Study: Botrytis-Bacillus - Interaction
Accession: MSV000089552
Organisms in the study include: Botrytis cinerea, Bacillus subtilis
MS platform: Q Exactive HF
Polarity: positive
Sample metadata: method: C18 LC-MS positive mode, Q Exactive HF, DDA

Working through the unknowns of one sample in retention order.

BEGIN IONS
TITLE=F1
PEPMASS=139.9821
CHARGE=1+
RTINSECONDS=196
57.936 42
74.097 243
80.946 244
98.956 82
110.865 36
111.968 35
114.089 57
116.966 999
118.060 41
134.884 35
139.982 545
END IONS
Likely inorganic or metal-containing ion.

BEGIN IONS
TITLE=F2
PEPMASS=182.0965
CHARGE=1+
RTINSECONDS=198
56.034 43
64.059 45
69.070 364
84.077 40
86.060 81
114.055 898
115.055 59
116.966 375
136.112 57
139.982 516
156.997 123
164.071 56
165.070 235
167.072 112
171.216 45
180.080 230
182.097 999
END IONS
The ion is C13H12N+. This scan alone may not settle the call.

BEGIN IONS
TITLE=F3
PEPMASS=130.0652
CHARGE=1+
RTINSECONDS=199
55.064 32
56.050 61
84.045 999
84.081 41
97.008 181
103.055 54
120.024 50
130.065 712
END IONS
Ion formula probably C9H8N+. Much of the strong signal is not assigned to this ion.

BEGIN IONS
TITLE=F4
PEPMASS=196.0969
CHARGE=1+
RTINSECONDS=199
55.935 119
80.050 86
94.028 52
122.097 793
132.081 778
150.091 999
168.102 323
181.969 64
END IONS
[M+H]+ of C10H13NO3; best candidate, uncertain: 2-(2-formylpyrrol-1-yl)-3-methylbutanoic acid, CC(C)C(C(=O)O)n1cccc1C=O.
Peak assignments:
80.050 C5H6N+
94.028 C5H4NO+
122.097 C8H12N+
132.081 C9H10N+
150.091 C9H12NO+
168.102 C9H14NO2+
Chance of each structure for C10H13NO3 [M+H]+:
2-(2-formylpyrrol-1-yl)-3-methylbutanoic acid, CC(C)C(C(=O)O)n1cccc1C=O 0.55
5-formyl-4-(2-methylpropyl)-1H-pyrrole-3-carboxylic acid, CC(C)Cc1c(C(=O)O)c[nH]c1C=O 0.04
3-tert-butyl-4-formyl-1H-pyrrole-2-carboxylic acid, CC(C)(C)c1c(C=O)c[nH]c1C(=O)O 0.03
none of these 0.38

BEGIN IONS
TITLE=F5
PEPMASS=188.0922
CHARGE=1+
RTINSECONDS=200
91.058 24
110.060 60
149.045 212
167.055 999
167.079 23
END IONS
Likely siloxane background ion.

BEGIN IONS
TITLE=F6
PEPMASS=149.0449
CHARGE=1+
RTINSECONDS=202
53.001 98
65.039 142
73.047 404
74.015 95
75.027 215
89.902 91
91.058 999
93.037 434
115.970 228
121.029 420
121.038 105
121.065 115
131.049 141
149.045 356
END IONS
Ion formula probably C5H9O5+. This scan alone may not settle the call. Much of the strong signal is not assigned to this ion.

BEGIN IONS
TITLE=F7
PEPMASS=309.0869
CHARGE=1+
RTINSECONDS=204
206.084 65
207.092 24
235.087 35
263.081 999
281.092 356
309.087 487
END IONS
Likely Flazin, O=C(O)c1cc2c([nH]c3ccccc32)c(-c2ccc(CO)o2)n1 (C17H12N2O4, [M+H]+).
Peak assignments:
263.081 C16H11N2O2+
309.087 precursor
Chance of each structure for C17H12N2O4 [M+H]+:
Flazin, O=C(O)c1cc2c([nH]c3ccccc32)c(-c2ccc(CO)o2)n1 0.76
none of these 0.24

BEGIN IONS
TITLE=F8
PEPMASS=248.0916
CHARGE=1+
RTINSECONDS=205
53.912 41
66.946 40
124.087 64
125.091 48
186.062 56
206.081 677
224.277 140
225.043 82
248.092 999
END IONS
Ion formula probably C13H14NO4+.
Peak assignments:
206.081 C11H12NO3+
248.092 precursor

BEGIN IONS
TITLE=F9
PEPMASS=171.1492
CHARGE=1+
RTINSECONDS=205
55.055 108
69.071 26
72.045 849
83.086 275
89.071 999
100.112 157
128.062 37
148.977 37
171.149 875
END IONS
Likely formula C9H18N2O ([M+H]+, ion C9H19N2O+).
Peak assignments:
55.055 C4H7+
72.045 C3H6NO+
83.086 C6H11+
89.071 C3H9N2O+
100.112 C6H14N+
171.149 precursor
Chance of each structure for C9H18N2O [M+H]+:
3-Cyclohexyl-1,1-dimethylurea, CN(C)C(=O)NC1CCCCC1 0.28
none of these 0.72

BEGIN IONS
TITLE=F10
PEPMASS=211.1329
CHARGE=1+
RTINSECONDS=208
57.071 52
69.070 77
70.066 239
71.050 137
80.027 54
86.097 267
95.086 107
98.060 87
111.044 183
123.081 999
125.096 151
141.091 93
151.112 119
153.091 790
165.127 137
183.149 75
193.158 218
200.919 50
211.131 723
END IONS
Mass differences fit CH2O2 to 165.127, C2H4O2 to 151.112. Low-mass fragments fit 151.112 C10H15O+, 141.091 C8H13O2+, 125.096 C8H13O+, 123.081 C8H11O+, 111.044 C6H7O2+, 95.086 C7H11+, 86.097 C5H12N+, 71.050 C4H7O+, 69.070 C5H9+. Commonly read as 86.097 (leucine or isoleucine immonium), though other structures fit.

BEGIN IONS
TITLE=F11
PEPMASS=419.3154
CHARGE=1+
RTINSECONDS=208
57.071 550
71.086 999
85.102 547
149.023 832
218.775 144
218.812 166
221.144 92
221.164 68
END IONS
Likely formula C26H42O4 ([M+H]+, ion C26H43O4+).
Peak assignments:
57.071 C4H9+
71.086 C5H11+
85.102 C6H13+
149.023 C8H5O3+
Chance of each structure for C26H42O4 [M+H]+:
Diisononyl phthalate, CC(C)CCCCCCOC(=O)c1ccccc1C(=O)OCCCCCCC(C)C 0.30
Bis(3,5,5-trimethylhexyl) phthalate, CC(CCOC(=O)c1ccccc1C(=O)OCCC(C)CC(C)(C)C)CC(C)(C)C 0.05
bis(2,4-dimethylheptyl) benzene-1,2-dicarboxylate, CCCC(C)CC(C)COC(=O)c1ccccc1C(=O)OCC(C)CC(C)CCC 0.03
none of these 0.62

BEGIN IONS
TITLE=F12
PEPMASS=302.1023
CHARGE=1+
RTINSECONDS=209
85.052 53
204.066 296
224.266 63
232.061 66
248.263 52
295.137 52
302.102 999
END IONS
Ion formula probably C16H16NO5+.
Peak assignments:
204.066 C11H10NO3+
232.061 C12H10NO4+
302.102 precursor

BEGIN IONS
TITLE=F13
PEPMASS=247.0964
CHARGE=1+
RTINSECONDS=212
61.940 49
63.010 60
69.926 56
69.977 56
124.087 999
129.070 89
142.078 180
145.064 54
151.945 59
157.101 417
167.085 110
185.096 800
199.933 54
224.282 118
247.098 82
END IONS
The ion is C14H15O4+. This scan alone may not settle the call.
Peak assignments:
129.070 C10H9+
142.078 C11H10+•
145.064 C10H9O+
157.101 C12H13+
167.085 C13H11+
185.096 C13H13O+
247.098 precursor

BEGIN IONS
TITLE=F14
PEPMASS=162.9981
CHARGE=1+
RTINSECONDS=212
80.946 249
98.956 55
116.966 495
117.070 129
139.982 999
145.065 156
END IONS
Likely inorganic or metal-containing ion.

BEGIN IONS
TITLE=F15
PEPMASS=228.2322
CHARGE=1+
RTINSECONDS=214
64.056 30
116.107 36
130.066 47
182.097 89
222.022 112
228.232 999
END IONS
Ion formula probably C14H30NO+. This scan alone may not settle the call.

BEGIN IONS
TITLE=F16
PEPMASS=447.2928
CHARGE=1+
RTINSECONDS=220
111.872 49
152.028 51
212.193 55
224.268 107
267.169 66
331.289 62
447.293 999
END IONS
Ion formula probably C21H44NaO8+. This ion alone may not settle the call.

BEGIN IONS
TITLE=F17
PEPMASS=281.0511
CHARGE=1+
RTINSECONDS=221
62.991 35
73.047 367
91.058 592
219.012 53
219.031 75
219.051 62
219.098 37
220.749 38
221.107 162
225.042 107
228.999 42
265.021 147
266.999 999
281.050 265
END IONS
Likely siloxane background ion.

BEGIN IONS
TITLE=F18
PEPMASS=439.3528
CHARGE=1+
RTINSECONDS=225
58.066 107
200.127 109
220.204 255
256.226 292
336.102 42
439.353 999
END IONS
Ion formula probably C25H47N2O4+. This scan alone may not settle the call.

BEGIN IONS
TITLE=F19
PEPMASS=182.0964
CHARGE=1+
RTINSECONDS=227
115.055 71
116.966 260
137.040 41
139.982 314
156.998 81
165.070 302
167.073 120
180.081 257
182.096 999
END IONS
Likely formula C13H11N ([M+H]+, ion C13H12N+).
